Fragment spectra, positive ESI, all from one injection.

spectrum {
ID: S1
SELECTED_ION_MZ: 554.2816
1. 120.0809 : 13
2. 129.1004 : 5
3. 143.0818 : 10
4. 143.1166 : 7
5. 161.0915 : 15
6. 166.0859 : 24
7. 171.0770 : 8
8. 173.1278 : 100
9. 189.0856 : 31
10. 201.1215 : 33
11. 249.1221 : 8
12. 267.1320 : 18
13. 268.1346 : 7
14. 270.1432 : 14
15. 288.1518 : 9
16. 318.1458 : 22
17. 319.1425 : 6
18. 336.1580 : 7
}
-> Likely formula C25H39N5O9 ([M+H]+, ion C25H40N5O9+). Elutes at 212 s.
Candidates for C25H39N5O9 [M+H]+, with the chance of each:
CC(C)CC(NC(=O)C(N)CO)C(=O)NC(CO)C(=O)NC(C(=O)NC(Cc1ccccc1)C(=O)O)C(C)O (in silico) 0.07
CCC(C)C(NC(=O)C(N)CO)C(=O)NC(CO)C(=O)NC(C(=O)NC(Cc1ccccc1)C(=O)O)C(C)O (in silico) 0.04
none of these 0.89
Fragment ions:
120.0809 C8H10N+
143.0818 C6H11N2O2+
143.1166 C7H15N2O+
161.0915 C6H13N2O3+
166.0859 C9H12NO2+
173.1278 C8H17N2O2+
189.0856 C7H13N2O4+
249.1221 C13H17N2O3+
270.1432 C12H20N3O4+
288.1518 C7H22N5O7+
318.1458 C18H22O5+•

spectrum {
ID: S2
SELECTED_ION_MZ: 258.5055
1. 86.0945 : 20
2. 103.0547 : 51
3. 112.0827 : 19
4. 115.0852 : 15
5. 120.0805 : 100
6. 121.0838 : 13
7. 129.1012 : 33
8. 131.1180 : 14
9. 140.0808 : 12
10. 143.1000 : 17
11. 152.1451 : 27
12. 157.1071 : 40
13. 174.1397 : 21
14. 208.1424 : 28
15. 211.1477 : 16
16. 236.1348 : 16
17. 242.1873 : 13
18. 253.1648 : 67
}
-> Unknown. Elutes at 213 s.

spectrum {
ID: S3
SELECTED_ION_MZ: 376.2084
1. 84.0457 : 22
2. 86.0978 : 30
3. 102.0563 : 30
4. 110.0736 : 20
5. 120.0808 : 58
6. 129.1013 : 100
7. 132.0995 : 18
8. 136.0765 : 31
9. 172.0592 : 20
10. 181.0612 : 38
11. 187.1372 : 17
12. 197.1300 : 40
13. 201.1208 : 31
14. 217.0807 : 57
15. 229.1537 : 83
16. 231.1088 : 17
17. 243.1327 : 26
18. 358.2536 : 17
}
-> Low-mass fragments fit 120.0808 C8H10N+. Elutes at 214 s.

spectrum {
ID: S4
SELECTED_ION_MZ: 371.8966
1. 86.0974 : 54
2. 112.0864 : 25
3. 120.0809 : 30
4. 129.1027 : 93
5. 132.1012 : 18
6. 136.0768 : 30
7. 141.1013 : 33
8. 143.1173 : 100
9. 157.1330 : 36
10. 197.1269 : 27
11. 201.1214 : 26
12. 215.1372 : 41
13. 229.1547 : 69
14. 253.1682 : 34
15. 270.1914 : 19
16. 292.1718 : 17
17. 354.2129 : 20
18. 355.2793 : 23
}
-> Low-mass fragments fit 157.1330 C8H17N2O+, 120.0809 C8H10N+, 112.0864 C5H10N3+. Elutes at 214 s.

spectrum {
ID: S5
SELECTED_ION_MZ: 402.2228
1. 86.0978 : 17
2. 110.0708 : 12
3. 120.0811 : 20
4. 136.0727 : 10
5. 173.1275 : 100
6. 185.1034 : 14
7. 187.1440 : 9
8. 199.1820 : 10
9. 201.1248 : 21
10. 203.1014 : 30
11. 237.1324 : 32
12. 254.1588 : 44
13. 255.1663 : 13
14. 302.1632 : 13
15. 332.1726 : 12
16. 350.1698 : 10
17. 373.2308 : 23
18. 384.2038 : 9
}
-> Ion formula probably C18H32N3O7+. This scan alone may not settle the call. Elutes at 214 s.
Fragment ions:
110.0708 C5H8N3+
120.0811 C8H10N+
173.1275 C8H17N2O2+
187.1440 C9H19N2O2+
201.1248 C12H15N3+•
203.1014 C8H15N2O4+
237.1324 C10H21O6+
254.1588 C10H24NO6+
332.1726 C18H24N2O4+•
350.1698 C17H24N3O5+

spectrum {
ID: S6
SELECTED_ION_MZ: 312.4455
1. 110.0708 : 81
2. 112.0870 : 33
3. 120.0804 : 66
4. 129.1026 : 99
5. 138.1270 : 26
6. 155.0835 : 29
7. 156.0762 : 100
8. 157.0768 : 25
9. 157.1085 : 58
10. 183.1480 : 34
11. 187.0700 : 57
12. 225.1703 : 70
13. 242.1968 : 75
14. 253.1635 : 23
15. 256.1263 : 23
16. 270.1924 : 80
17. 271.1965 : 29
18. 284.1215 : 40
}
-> Low-mass fragments fit 110.0708 C5H8N3+. Elutes at 214 s.

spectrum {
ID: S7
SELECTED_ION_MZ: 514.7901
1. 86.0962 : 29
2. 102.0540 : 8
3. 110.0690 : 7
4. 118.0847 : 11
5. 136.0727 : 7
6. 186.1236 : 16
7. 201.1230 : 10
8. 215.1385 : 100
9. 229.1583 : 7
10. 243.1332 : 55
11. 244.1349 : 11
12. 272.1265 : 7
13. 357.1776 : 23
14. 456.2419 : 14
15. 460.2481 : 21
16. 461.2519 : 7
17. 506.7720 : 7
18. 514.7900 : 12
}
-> Low-mass fragments fit 102.0540 C4H8NO2+, 86.0962 C5H12N+. Elutes at 215 s.

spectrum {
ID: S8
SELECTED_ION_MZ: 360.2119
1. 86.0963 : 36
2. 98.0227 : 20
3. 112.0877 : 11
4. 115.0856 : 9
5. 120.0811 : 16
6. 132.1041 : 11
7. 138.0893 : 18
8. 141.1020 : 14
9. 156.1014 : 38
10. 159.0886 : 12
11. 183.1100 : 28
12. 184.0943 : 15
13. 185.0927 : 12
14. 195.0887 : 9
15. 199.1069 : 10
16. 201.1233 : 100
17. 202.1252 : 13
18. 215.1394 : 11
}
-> Ion formula probably C16H30N3O6+. Elutes at 215 s.
Candidates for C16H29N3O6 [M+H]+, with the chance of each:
Asp-Ile-Ile, CCC(C)C(NC(=O)C(NC(=O)C(N)CC(=O)O)C(C)CC)C(=O)O 0.15
Asp-Ile-Leu, CCC(C)C(NC(=O)C(N)CC(=O)O)C(=O)NC(CC(C)C)C(=O)O 0.12
Ile-Asp-Ile, CCC(C)C(N)C(=O)NC(CC(=O)O)C(=O)NC(C(=O)O)C(C)CC 0.06
Asp-Leu-Ile, CCC(C)C(NC(=O)C(CC(C)C)NC(=O)C(N)CC(=O)O)C(=O)O 0.05
Leu-Asp-Leu, CC(C)CC(N)C(=O)NC(CC(=O)O)C(=O)NC(CC(C)C)C(=O)O 0.05
none of these 0.57
Fragment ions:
86.0963 C5H12N+
98.0227 C4H4NO2+
115.0856 C5H11N2O+
120.0811 C8H10N+
141.1020 C7H13N2O+
156.1014 C8H14NO2+
199.1069 C9H15N2O3+
201.1233 C9H17N2O3+
215.1394 C10H19N2O3+

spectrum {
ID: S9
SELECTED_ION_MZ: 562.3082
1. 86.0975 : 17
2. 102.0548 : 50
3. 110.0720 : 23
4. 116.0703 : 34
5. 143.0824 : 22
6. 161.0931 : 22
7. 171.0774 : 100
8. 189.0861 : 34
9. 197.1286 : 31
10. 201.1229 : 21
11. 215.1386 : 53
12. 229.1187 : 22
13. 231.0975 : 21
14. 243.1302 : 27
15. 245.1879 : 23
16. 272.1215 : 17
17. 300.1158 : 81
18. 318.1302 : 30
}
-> Likely formula C24H43N5O10 ([M+H]+, ion C24H44N5O10+). Elutes at 215 s.
Fragment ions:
102.0548 C4H8NO2+
116.0703 C5H10NO2+
189.0861 C7H13N2O4+
197.1286 C10H17N2O2+
201.1229 C9H17N2O3+
215.1386 C10H19N2O3+
229.1187 C10H17N2O4+
231.0975 C9H15N2O5+
243.1302 C6H19N4O6+
245.1879 C15H23N3+•

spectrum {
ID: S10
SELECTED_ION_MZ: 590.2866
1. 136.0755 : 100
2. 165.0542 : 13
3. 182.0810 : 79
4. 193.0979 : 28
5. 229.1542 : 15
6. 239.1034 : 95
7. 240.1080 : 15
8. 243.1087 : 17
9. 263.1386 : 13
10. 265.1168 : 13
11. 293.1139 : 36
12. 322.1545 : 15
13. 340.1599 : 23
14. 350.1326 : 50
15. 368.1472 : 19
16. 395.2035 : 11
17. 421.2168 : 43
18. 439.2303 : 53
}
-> Low-mass fragments fit 136.0755 C8H10NO+. Elutes at 217 s.

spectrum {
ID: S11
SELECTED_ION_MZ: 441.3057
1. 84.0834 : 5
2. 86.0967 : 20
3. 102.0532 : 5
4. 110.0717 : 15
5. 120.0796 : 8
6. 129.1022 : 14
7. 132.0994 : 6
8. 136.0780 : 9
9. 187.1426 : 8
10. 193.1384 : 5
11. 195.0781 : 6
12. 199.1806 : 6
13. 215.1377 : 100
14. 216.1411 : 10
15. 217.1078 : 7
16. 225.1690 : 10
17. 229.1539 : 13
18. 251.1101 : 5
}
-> Likely formula C22H40N4O5 ([M+H]+, ion C22H41N4O5+). This scan alone may not settle the call. Elutes at 217 s.
Fragment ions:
86.0967 C5H12N+
110.0717 C5H8N3+
120.0796 C8H10N+
129.1022 C6H13N2O+
187.1426 C9H19N2O2+
199.1806 C11H23N2O+
215.1377 C10H19N2O3+
217.1078 C11H13N4O+
229.1539 C11H21N2O3+

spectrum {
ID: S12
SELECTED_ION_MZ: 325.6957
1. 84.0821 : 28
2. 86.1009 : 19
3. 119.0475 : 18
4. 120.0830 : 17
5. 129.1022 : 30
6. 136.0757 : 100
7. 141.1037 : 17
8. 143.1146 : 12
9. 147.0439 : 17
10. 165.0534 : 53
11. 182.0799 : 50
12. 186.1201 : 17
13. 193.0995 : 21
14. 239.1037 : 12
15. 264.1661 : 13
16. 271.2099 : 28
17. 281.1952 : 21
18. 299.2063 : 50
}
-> Unknown. Elutes at 217 s.

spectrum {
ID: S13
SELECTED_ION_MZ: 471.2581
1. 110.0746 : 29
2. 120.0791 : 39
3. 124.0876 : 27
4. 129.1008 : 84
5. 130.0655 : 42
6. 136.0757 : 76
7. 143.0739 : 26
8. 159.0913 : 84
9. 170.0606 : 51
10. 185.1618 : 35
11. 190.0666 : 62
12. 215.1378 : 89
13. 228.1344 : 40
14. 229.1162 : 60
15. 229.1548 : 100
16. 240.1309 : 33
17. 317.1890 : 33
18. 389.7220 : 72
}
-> Low-mass fragments fit 159.0913 C10H11N2+, 136.0757 C8H10NO+, 130.0655 C9H8N+. Elutes at 217 s.

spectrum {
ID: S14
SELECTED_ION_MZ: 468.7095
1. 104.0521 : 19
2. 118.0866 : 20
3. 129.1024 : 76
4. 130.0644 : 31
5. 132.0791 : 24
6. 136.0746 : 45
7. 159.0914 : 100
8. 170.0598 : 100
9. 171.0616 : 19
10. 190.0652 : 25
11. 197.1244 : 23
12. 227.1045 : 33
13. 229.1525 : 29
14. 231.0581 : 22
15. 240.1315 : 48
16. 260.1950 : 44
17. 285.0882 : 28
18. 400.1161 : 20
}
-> Low-mass fragments fit 159.0914 C10H11N2+, 130.0644 C9H8N+, 129.1024 C6H13N2O+, 118.0866 C5H12NO2+. Elutes at 217 s.

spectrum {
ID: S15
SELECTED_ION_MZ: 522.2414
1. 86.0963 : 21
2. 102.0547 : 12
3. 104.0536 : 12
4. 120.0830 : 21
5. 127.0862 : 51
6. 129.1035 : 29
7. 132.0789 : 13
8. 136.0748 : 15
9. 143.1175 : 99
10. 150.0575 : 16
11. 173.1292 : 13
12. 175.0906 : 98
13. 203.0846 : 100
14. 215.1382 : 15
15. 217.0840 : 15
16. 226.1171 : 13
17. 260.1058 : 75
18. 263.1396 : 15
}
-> Ion formula probably C21H40N5O6S2+. Elutes at 218 s.
Fragment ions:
86.0963 C5H12N+
102.0547 C4H8NO2+
120.0830 C5H14NS+
127.0862 C6H11N2O+
136.0748 C8H10NO+
143.1175 C7H15N2O+
150.0575 C5H12NO2S+
215.1382 C10H19N2O3+
217.0840 C11H11N3O2+•
226.1171 C10H16N3O3+
263.1396 C14H19N2O3+

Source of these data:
Sample origin: Homo sapiens
Instrument: maXis
Study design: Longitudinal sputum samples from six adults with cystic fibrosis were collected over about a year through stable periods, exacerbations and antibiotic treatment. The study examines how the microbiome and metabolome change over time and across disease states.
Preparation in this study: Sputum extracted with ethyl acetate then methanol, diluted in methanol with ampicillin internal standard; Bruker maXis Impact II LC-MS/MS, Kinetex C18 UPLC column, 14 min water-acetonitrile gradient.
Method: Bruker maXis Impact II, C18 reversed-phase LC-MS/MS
Clinical group: cystic fibrosis
Material: sputum
Extract: ethyl acetate and methanol
Study: Longitudinal CF Sputum Samples
